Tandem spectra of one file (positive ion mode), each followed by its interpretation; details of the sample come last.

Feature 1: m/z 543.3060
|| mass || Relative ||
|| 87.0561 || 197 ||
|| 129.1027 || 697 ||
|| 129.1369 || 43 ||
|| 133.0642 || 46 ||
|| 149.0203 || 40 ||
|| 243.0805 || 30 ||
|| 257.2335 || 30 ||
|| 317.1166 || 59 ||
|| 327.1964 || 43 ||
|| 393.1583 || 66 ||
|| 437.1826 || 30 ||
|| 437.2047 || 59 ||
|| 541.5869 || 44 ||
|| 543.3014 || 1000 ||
Low-mass fragments fit 129.1027 C6H13N2O+, 87.0561 C3H7N2O+. Elutes at 0.6 min.

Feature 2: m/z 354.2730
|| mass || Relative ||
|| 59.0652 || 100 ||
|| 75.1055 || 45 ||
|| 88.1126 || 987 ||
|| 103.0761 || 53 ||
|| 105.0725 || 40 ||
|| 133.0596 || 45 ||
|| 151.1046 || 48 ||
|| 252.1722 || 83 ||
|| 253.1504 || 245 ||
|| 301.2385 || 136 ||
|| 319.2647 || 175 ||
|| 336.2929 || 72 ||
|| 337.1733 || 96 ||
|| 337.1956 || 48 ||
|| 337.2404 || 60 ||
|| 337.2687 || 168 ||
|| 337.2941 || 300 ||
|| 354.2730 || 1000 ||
Low-mass fragments fit 103.0761 C5H11O2+, 88.1126 C5H14N+. Elutes at 1.1 min.

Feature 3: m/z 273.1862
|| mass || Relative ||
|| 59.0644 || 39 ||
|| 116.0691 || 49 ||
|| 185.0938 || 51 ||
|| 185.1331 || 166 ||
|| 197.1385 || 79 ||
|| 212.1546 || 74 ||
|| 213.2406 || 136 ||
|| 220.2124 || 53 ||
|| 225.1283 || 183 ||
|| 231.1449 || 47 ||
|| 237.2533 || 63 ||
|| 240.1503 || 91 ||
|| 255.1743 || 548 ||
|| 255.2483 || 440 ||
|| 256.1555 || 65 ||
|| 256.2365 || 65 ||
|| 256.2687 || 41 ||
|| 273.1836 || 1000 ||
Tentatively Galaxolidone, CC1COC(=O)c2cc3c(cc21)C(C)(C)C(C)C3(C)C or a related isomer (C18H24O2, [M+H]+). A better scan would help confirm this. (p = 0.67). Elutes at 1.1 min.
Candidates for C18H24O2 [M+H]+, with the chance of each: Galaxolidone, CC1COC(=O)c2cc3c(cc21)C(C)(C)C(C)C3(C)C (42%); something else (58%)

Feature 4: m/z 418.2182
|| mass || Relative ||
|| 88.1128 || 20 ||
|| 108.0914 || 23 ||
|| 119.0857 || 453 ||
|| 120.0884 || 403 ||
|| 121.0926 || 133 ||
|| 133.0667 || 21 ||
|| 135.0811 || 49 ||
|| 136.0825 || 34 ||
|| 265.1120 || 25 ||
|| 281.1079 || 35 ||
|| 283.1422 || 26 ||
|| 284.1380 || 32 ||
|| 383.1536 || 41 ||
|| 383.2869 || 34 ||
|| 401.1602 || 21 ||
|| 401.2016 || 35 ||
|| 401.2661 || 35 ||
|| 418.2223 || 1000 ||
Low-mass fragments fit 135.0811 C9H11O+, 119.0857 C9H11+. Elutes at 0.6 min.

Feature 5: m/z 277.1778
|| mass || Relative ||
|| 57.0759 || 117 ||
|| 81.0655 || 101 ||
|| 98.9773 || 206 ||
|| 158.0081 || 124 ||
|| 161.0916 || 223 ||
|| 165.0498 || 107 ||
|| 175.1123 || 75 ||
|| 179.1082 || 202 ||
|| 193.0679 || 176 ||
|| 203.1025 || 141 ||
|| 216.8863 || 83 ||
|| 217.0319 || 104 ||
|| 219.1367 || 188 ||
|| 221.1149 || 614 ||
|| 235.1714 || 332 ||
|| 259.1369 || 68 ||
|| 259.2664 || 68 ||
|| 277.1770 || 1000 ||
Losses from the precursor: C4H8 to 221.1149. Elutes at 1.0 min.

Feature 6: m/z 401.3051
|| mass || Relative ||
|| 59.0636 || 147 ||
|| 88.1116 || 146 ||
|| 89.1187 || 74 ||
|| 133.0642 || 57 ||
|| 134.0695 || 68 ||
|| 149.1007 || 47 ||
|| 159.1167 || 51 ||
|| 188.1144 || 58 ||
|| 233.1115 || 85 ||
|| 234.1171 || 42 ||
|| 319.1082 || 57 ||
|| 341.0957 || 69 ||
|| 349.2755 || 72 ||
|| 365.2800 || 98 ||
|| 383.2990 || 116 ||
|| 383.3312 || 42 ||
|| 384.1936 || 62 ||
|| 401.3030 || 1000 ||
Low-mass fragments fit 159.1167 C12H15+, 88.1116 C5H14N+. Elutes at 1.0 min.

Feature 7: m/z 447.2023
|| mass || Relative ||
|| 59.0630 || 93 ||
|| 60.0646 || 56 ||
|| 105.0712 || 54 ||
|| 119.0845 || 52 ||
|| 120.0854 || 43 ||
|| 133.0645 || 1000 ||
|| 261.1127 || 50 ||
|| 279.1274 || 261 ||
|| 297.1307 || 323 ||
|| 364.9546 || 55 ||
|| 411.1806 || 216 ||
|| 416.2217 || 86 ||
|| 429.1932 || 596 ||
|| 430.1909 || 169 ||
Ranked ion formulas (unconfirmed): C22H28FN4O5+ (69% of fragment height). Losses from the precursor: H2O to 429.1932, 2 H2O to 411.1806. Elutes at 0.6 min.

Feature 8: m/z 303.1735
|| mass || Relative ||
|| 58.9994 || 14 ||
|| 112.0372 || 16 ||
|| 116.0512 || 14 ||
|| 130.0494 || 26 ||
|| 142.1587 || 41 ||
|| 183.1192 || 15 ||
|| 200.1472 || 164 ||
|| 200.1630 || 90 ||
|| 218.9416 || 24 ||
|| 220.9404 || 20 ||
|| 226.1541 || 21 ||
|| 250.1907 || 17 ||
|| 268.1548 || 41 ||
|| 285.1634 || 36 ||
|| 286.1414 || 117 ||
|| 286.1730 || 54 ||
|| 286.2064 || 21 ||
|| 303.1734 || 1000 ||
Losses from the precursor: H2O to 285.1634. Low-mass fragments fit 142.1587 C9H20N+, 130.0494 C5H8NO3+. Elutes at 0.6 min.

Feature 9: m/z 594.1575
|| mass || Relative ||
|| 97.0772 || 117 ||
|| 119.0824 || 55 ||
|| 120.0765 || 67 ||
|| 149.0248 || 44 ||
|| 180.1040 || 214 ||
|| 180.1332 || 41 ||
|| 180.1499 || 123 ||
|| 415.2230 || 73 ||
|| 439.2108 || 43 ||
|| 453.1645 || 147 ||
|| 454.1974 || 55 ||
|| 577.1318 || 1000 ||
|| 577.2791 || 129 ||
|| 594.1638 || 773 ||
Ion formula probably C30H28NO12+. A better scan would help confirm this. (p = 0.61). Elutes at 0.6 min.

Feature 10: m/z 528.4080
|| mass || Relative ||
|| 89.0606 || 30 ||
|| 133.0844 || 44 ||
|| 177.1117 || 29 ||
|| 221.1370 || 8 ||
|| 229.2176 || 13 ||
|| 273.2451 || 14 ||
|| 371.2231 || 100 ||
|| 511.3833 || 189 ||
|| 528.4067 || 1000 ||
Tentatively CCCCCCCCCCOCCOCCOCCOCCOCCOCCOCCOCCO or a related isomer (C26H54O9, [M+NH4]+). Likely class: Organooxygen compounds. (p = 0.58). Elutes at 1.1 min.
Candidates for C26H54O9 [M+NH4]+, with the chance of each: CCCCCCCCCCOCCOCCOCCOCCOCCOCCOCCOCCO (58%); CC(C)CCCCCCCOCCOCCOCCOCCOCCOCCOCCOCCO (4%); something else (38%)

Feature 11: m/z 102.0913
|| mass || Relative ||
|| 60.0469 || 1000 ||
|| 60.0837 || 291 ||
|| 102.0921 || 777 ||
Ion formula probably C5H12NO+. Elutes at 1.2 min.

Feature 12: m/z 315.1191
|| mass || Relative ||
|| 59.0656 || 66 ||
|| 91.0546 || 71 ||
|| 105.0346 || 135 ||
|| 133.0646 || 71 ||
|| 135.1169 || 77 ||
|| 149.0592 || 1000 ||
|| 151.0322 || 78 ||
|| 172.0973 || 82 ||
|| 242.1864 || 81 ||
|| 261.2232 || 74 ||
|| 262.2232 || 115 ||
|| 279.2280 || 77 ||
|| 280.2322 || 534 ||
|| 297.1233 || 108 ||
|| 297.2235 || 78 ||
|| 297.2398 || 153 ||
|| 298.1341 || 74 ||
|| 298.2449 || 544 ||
Low-mass fragments fit 172.0973 C8H14NO3+, 135.1169 C10H15+, 91.0546 C7H7+. Elutes at 0.8 min.

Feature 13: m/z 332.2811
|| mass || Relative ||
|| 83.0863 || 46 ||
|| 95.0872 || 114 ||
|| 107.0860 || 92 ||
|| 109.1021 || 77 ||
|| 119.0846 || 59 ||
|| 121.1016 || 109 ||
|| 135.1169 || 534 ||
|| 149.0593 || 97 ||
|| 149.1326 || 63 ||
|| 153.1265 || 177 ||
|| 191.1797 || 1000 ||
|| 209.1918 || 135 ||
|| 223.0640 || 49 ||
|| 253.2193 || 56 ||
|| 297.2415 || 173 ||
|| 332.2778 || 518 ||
Likely formula C18H34O4 ([M+NH4]+, ion C18H38NO4+). Elutes at 0.8 min.

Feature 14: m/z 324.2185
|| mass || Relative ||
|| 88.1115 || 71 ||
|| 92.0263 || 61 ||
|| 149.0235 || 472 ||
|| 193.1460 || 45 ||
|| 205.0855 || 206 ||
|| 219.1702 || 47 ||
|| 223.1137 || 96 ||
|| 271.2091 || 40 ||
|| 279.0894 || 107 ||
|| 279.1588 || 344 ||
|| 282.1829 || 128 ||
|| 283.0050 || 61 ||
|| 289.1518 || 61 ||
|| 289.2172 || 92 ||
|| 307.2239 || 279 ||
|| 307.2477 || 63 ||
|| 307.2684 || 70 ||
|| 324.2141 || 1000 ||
Low-mass fragments fit 88.1115 C5H14N+. Elutes at 1.2 min.

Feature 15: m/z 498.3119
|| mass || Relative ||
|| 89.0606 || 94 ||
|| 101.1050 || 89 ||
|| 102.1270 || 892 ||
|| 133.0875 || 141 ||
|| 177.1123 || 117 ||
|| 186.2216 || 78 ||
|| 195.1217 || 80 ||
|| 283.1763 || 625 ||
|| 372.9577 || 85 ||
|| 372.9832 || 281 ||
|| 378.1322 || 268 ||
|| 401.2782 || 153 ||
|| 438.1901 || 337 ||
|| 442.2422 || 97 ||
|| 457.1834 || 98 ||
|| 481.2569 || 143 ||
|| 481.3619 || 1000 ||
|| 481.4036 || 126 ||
Low-mass fragments fit 102.1270 C6H16N+, 89.0606 C4H9O2+. Elutes at 1.0 min.

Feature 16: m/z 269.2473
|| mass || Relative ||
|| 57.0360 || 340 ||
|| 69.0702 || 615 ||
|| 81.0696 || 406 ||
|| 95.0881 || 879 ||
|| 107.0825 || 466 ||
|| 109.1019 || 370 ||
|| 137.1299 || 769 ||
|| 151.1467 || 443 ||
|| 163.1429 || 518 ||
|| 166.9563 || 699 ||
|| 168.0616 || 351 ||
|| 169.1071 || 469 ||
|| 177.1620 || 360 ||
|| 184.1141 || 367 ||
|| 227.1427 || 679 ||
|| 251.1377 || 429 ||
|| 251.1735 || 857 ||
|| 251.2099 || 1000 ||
Low-mass fragments fit 109.1019 C8H13+, 81.0696 C6H9+, 69.0702 C5H9+. Elutes at 1.1 min.

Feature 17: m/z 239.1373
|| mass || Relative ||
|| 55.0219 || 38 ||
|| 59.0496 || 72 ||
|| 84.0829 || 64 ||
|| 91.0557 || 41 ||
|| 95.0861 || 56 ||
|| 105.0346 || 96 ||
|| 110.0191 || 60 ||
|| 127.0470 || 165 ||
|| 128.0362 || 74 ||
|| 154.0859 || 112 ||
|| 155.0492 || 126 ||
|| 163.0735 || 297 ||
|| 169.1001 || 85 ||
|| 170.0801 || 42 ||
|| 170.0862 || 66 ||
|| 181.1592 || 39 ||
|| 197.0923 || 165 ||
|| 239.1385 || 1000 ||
Low-mass fragments fit 95.0861 C7H11+, 59.0496 C3H7O+. Elutes at 1.1 min.

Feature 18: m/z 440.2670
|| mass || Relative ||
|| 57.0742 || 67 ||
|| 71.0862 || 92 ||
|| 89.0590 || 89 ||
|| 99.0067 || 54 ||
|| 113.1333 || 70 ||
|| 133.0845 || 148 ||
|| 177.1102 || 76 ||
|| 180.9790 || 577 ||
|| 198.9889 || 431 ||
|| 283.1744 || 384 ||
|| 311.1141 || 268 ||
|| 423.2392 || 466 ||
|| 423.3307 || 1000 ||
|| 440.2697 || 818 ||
Ion formula C20H42NO7S+; adduct and structure open. (p = 1.00). Elutes at 1.1 min.

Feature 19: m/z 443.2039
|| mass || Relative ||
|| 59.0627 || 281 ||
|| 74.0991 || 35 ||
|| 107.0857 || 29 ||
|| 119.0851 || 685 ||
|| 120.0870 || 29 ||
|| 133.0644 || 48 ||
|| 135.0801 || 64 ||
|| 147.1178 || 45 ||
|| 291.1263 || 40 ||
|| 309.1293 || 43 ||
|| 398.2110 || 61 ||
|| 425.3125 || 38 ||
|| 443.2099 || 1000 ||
Low-mass fragments fit 147.1178 C11H15+, 119.0851 C9H11+. Elutes at 0.9 min.

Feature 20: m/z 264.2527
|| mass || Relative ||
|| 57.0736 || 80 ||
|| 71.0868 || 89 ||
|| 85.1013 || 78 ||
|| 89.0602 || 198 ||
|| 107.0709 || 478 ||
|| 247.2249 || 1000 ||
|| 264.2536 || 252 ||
Ion formula probably C14H34NO3+. This ion alone may not settle the call. Elutes at 1.3 min.

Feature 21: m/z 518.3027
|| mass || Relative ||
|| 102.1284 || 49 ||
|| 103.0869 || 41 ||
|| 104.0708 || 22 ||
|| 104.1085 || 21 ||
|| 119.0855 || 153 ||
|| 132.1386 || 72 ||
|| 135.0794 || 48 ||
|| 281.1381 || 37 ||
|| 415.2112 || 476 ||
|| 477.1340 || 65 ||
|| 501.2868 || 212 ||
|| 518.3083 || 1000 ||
Low-mass fragments fit 132.1386 C7H18NO+, 119.0855 C9H11+, 102.1284 C6H16N+. Elutes at 0.8 min.

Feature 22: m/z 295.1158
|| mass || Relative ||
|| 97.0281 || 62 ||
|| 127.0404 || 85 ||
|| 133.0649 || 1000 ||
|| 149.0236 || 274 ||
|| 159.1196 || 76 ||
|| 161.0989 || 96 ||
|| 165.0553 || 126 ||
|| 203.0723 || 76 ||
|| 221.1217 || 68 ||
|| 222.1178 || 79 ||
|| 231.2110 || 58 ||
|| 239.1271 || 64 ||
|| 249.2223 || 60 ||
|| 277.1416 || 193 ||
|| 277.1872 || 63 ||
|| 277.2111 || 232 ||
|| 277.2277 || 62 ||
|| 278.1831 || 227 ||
Ranked ion formulas (unconfirmed): C15H19O6+ (34% of fragment height). Losses from the precursor: C6H10O5 to 133.0649. Elutes at 0.6 min.

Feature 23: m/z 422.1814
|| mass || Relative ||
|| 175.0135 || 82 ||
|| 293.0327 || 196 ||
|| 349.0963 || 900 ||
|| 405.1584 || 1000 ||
Ranked ion formulas (unconfirmed): C21H29ClN3O4+ (90% of fragment height). Elutes at 1.0 min.

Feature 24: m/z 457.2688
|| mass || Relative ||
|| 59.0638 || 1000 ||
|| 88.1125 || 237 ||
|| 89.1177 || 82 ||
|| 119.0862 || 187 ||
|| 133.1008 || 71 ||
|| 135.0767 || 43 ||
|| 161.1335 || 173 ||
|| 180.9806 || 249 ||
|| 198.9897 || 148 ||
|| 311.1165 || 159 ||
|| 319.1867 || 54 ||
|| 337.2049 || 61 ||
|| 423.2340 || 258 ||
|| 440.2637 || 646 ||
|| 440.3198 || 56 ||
Low-mass fragments fit 161.1335 C12H17+, 119.0862 C9H11+, 88.1125 C5H14N+. Elutes at 0.9 min.

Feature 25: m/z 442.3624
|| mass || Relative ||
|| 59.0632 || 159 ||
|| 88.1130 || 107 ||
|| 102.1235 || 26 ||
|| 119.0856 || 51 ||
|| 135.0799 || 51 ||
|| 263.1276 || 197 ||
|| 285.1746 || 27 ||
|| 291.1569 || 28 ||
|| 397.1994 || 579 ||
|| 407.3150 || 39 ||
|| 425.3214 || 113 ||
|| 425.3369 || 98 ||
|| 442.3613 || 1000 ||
Losses from the precursor: NH3 to 425.3369. Low-mass fragments fit 119.0856 C9H11+, 88.1130 C5H14N+. Elutes at 1.2 min.

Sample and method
Organism: Homo sapiens
Dose: 200 uM
Medium: delipidated serum DMEM
Strain: HuH-7_Lok
Time: 24 hours
Genotype: TM6SF2 wild type overexpression
Treatment: BSA-oleic acid
Method: positive mode QTOF
Material: cells
Dataset: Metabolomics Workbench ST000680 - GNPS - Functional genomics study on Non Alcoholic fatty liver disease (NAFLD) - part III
Tags: Metabolomics Workbench, ST000680, MS analysis
